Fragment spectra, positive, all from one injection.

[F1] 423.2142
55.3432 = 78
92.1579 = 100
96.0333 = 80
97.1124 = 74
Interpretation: Composition C24H32NaO5+; not identified further. This ion alone may not settle the call. Some main peaks are unassigned, so the spectrum may be mixed. Elutes at 3.3 min.

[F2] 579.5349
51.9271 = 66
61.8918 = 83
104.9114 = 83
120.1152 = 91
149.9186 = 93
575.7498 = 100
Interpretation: Reads as inorganic or metal-containing ion. Elutes at 3.4 min.

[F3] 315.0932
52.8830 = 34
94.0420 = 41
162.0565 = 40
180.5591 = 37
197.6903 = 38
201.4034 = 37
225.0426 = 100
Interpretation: Reads as siloxane background ion. This scan alone may not settle the call. Elutes at 3.4 min.

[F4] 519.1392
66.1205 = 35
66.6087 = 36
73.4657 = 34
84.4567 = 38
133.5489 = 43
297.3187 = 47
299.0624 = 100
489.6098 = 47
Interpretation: Reads as siloxane background ion. This scan alone may not settle the call. Elutes at 3.4 min.

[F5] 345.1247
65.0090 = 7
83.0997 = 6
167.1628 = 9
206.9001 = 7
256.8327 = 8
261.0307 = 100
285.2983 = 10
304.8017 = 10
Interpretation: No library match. Ranked ion formulas (unconfirmed): C19H22O4P+ 0.17. Elutes at 3.4 min.

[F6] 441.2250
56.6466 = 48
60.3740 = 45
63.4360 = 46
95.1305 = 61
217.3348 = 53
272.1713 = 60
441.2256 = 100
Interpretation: Composition C24H34NaO6+; not identified further. This ion alone may not settle the call. Some main peaks are unassigned, so the spectrum may be mixed. Elutes at 3.4 min.

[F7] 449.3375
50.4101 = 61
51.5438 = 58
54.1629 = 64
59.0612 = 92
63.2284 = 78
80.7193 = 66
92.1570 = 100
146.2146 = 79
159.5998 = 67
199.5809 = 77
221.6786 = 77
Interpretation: Tentative composition C26H45N2O4+. This scan alone may not settle the call. Some main peaks are unassigned, so the spectrum may be mixed. The spectrum may be mixed. Elutes at 3.4 min.

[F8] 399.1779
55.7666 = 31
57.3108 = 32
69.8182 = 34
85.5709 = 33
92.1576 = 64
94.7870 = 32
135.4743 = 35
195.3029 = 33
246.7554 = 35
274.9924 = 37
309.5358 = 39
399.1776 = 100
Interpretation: Tentative composition C21H28NaO6+. This ion alone may not settle the call. Some main peaks are unassigned, so the spectrum may be mixed. Elutes at 3.4 min.

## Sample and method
Source: Homo sapiens
Mass spectrometer: Thermo Scientific Q Exactive Orbitrap
Sample: method: lipidomics positive mode; treatment: intracerebroventricular transplantation of allogeneic neural stem cells; clinical group: secondary progressive multiple sclerosis; material: cerebrospinal fluid; time: 12 months after transplantation; time group: FU12
Dataset: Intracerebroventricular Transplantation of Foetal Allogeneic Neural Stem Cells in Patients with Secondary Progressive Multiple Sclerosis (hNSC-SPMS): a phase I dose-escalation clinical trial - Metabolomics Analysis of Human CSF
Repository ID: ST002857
